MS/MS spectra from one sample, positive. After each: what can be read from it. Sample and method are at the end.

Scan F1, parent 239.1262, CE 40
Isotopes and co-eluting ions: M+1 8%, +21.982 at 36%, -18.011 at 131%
81.070 42 [C6H9+];
91.055 48 [C7H7+];
93.070 56 [C7H9+];
107.086 51 [C8H11+];
109.065 50 [C7H9O+];
119.049 56 [C8H7O+];
133.101 61 [C10H13+];
147.044 107;
161.096 55 [C11H13O+ (H7NaO3 lost)];
165.055 78;
175.039 45;
175.112 74;
179.107 107 [C11H15O2+ (H5NaO2 lost)];
193.122 45;
207.065 90;
215.160 84;
221.116 43 [C11H18NaO3+ (H2O lost)];
239.126 999 [precursor]
What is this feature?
Ion formula probably C11H20NaO4+. The call may need more than this one scan. (p = 0.53). It comes off at 328 s.

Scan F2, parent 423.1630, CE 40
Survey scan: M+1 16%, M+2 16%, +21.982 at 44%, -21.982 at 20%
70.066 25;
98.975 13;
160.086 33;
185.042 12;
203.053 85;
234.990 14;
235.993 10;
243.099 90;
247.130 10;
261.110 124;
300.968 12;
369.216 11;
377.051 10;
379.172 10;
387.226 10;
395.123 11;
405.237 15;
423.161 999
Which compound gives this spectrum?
Precursor loses C6H10O5 to 261.110, C6H12O6 to 243.099. By mass alone: 70.066 C4H8N+. It comes off at 328 s.

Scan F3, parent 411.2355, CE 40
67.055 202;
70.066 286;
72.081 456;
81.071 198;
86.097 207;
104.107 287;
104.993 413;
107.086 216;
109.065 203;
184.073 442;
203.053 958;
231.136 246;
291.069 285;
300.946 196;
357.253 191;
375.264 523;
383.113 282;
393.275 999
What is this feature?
By mass alone: 109.065 C7H9O+, 107.086 C8H11+, 104.107 C5H14NO+, 86.097 C5H12N+, 81.071 C6H9+, 72.081 C4H10N+, 70.066 C4H8N+, 67.055 C5H7+. The spectrum may be mixed. It comes off at 330 s.

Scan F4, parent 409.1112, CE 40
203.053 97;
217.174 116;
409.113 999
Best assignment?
Composition C17H22NaO10+; not identified further. A better scan would help confirm this. The spectrum may be mixed. It comes off at 327 s.

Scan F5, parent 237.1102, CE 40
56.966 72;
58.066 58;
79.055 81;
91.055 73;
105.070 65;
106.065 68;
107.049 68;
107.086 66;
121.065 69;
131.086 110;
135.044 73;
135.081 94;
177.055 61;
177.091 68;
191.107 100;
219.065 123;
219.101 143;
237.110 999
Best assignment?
Precursor loses H2O to 219.101. By mass alone: 107.086 C8H11+, 106.065 C7H8N+, 79.055 C6H7+, 58.066 C3H8N+. The spectrum may be mixed. It comes off at 325 s.

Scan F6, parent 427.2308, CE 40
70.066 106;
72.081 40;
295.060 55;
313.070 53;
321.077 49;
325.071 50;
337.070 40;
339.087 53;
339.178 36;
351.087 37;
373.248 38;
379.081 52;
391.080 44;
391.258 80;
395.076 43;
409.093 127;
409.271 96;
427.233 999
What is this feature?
By mass alone: 72.081 C4H10N+, 70.066 C4H8N+. The spectrum may be mixed. It comes off at 327 s.

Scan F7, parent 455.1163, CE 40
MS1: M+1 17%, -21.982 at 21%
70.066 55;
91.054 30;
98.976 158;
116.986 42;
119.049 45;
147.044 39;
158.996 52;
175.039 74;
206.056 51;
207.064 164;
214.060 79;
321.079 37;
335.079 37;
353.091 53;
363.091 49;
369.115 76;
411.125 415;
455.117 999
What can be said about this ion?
By mass alone: 91.054 C7H7+, 70.066 C4H8N+. It comes off at 329 s.

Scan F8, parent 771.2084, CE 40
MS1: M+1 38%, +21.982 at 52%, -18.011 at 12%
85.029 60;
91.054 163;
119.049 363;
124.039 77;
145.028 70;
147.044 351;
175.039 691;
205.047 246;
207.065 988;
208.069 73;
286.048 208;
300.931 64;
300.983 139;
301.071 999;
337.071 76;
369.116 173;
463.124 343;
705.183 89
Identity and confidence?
By mass alone: 91.054 C7H7+, 85.029 C4H5O2+. It comes off at 327 s.

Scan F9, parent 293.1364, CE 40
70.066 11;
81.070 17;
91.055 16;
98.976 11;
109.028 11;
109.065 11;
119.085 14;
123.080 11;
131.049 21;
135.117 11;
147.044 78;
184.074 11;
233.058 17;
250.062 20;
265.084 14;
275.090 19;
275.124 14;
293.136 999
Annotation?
By mass alone: 135.117 C10H15+, 119.085 C9H11+, 91.055 C7H7+, 81.070 C6H9+, 70.066 C4H8N+. The spectrum may be mixed. It comes off at 330 s.

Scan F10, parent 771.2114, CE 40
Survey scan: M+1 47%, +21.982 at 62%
91.055 194 [C7H7+];
119.049 434 [C8H7O+];
124.039 90;
147.044 365 [C9H7O2+];
175.039 730 [C10H7O3+];
205.047 242;
207.065 999 [C11H11O4+];
283.059 92;
286.047 177 [C15H10O6+•];
295.061 101 [C17H11O5+];
300.959 234;
301.070 666 [C16H13O6+];
337.071 102 [C19H13O6+];
349.071 97 [C20H13O6+];
369.118 206 [C17H21O9+];
463.124 242 [C22H23O11+];
651.171 102 [C33H31O14+];
681.180 75
What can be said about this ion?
Composition C37H39O18+; not identified further. A better scan would help confirm this. (p = 0.97). It comes off at 326 s.

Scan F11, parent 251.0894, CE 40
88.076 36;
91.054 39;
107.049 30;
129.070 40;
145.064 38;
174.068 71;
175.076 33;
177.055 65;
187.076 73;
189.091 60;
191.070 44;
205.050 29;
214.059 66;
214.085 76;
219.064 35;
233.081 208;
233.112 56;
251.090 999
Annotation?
By mass alone: 91.054 C7H7+, 88.076 C4H10NO+. The spectrum may be mixed. It comes off at 329 s.

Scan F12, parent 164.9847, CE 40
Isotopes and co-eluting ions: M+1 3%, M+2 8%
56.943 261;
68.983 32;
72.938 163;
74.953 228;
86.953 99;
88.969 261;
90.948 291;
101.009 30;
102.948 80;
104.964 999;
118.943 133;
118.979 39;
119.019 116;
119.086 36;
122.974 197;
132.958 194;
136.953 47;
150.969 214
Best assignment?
Likely inorganic or metal-containing ion. (p = 0.80). It comes off at 325 s.

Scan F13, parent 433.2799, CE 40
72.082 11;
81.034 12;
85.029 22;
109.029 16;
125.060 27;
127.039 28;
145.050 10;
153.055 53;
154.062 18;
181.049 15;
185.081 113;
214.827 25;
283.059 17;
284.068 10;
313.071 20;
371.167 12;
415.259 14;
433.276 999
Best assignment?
By mass alone: 109.029 C6H5O2+, 85.029 C4H5O2+, 81.034 C5H5O+, 72.082 C4H10N+. The spectrum may be mixed. It comes off at 326 s.

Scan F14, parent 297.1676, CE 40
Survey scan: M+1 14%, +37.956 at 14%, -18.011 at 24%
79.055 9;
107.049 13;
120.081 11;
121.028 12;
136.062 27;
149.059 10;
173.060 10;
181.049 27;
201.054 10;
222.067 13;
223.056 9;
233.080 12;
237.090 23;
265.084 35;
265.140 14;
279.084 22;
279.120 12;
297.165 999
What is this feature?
By mass alone: 120.081 C8H10N+, 79.055 C6H7+. It comes off at 325 s.

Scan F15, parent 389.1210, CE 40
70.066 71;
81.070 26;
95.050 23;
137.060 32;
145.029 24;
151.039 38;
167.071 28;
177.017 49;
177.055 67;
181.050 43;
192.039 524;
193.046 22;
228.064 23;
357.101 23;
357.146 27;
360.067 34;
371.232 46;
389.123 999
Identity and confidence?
By mass alone: 70.066 C4H8N+. The spectrum may be mixed. It comes off at 325 s.

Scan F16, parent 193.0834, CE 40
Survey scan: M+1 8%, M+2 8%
91.055 122 [C7H7+];
103.055 19 [C8H7+ (CH7NaO3 lost)];
105.070 100 [C8H9+ (CH5NaO3 lost)];
109.102 22 [C8H13+ (CHNaO3 lost)];
115.054 20 [C9H7+ (H7NaO3 lost)];
119.086 53 [C9H11+ (H3NaO3 lost)];
133.065 112 [C9H9O+ (H5NaO2 lost)];
133.101 62;
147.081 48;
147.117 19;
161.060 147;
163.075 26;
165.091 32;
175.075 35;
175.112 21;
177.055 18;
178.062 24;
193.085 999 [precursor]
Identity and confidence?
Ion formula probably C9H14NaO3+. The call may need more than this one scan. (p = 0.68). It comes off at 327 s.

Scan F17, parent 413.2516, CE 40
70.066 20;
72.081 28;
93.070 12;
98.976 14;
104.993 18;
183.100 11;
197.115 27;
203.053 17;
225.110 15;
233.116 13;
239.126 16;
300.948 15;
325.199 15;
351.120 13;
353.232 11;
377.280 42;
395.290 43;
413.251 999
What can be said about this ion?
By mass alone: 93.070 C7H9+, 72.081 C4H10N+, 70.066 C4H8N+. The spectrum may be mixed. It comes off at 329 s.

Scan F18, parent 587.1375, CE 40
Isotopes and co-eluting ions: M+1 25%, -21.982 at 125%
124.038 31;
177.054 22;
215.935 75;
215.961 23;
300.977 18;
345.128 19;
377.059 30;
411.192 20;
449.082 21;
467.089 38;
479.088 42;
497.105 66 [C23H22NaO11+ (C3H6O3 lost)];
527.113 31;
533.098 19;
551.117 58;
569.126 545 [C26H26NaO13+ (H2O lost)];
570.132 18;
587.141 999 [precursor]
What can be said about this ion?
[M+Na]+ of C26H28O14; probably Schaftoside, O=c1cc(-c2ccc(O)cc2)oc2c(C3OCC(O)C(O)C3O)c(O)c(C3OC(CO)C(O)C(O)C3O)c(O)c12 or a near isomer. Class: Flavonoids. (p = 0.76). It comes off at 328 s.
Structure candidates for C26H28O14 [M+Na]+, most likely first: 0.07 Apigenin 6-C-glucoside 8-C-arabinoside, O=c1cc(-c2ccc(O)cc2)oc2c(C3OC(CO)C(O)C3O)c(O)c(C3OC(CO)C(O)C(O)C3O)c(O)c12 | 0.05 Isoschaftoside, O=c1cc(-c2ccc(O)cc2)oc2c(C3OC(CO)C(O)C(O)C3O)c(O)c(C3OCC(O)C(O)C3O)c(O)c12 | 0.04 Schaftoside, O=c1cc(-c2ccc(O)cc2)oc2c(C3OCC(O)C(O)C3O)c(O)c(C3OC(CO)C(O)C(O)C3O)c(O)c12 | 0.84 other

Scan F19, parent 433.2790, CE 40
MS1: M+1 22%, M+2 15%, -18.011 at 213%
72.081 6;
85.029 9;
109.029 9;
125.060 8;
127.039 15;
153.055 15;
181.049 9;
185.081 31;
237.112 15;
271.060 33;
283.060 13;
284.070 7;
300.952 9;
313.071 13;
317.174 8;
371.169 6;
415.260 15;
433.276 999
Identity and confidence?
By mass alone: 127.039 C6H7O3+, 109.029 C6H5O2+, 85.029 C4H5O2+, 72.081 C4H10N+. It comes off at 327 s.

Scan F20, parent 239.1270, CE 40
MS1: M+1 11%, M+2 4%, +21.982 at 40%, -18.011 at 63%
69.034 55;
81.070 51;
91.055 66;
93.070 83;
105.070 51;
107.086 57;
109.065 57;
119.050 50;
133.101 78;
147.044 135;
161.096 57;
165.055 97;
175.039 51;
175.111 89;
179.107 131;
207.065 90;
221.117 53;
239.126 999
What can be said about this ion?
Precursor loses C2H4O2 to 179.107, CH2O2 + H2O to 175.111, C5H8O4 to 107.086, C6H10O4 to 93.070. Candidate ion formulas, none certain: C13H19O4+ (78% of fragment height). The first would be C13H18O4 as [M+H]+. Assuming C13H19O4+: assigned ions: 179.107 C11H15O2+, 175.111 C12H15O+, 165.055 C9H9O3+, 161.096 C11H13O+, 133.101 C10H13+, 119.050 C8H7O+, 109.065 C7H9O+, 107.086 C8H11+, 105.070 C8H9+, 93.070 C7H9+, 91.055 C7H7+, 81.070 C6H9+, 69.034 C4H5O+. It comes off at 329 s.

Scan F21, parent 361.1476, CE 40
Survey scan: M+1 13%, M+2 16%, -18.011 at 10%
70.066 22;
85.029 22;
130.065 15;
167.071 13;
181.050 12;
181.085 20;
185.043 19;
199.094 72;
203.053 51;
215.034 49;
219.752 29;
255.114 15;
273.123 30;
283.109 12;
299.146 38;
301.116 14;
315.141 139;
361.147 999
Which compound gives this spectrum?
Precursor loses C6H10O5 to 199.094, C6H12O6 to 181.085. By mass alone: 130.065 C9H8N+, 85.029 C4H5O2+, 70.066 C4H8N+. It comes off at 328 s.

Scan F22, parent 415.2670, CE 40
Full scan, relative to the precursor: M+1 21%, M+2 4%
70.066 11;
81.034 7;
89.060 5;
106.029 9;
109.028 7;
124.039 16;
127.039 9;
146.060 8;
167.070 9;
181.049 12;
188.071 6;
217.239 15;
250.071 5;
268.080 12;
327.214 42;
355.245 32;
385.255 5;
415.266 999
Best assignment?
By mass alone: 127.039 C6H7O3+, 89.060 C4H9O2+, 81.034 C5H5O+, 70.066 C4H8N+. It comes off at 326 s.

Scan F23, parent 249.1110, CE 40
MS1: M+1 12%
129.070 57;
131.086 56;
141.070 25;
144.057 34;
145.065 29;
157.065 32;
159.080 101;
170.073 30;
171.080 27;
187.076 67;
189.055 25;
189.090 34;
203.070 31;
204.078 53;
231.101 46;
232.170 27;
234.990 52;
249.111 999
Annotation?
Precursor loses H2O to 231.101, C2H6O to 203.070, C2H4O2 to 189.090. By mass alone: 141.070 C11H9+, 131.086 C10H11+, 129.070 C10H9+. It comes off at 328 s.

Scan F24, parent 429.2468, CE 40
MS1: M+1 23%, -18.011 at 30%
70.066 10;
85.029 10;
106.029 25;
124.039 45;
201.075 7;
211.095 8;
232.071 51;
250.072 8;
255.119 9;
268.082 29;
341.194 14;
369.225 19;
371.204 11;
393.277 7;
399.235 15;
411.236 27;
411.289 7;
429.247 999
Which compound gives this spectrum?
By mass alone: 124.039 C6H6NO2+, 85.029 C4H5O2+, 70.066 C4H8N+. It comes off at 330 s.

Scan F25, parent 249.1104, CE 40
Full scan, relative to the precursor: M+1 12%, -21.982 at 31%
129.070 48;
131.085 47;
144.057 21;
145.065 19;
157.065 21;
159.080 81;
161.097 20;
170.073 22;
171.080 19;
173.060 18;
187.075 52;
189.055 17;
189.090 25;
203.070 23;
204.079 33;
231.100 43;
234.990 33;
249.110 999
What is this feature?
Precursor loses H2O to 231.100, C2H6O to 203.070, C2H4O2 to 189.090. By mass alone: 131.085 C10H11+, 129.070 C10H9+. It comes off at 329 s.

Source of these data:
Sample origin: Triticum aestivum
Acquired on: Thermo Q Exactive HF-X Orbitrap
Run details: extract: 80% methanol; strain: Zhengmai 7698; material: grain; method: positive polarity, C18; sample source: wheat grains; chromatography: Reversed phase; Thermo Hypersil GOLD C18 (100 x 2.1mm, 1.9um)
Project: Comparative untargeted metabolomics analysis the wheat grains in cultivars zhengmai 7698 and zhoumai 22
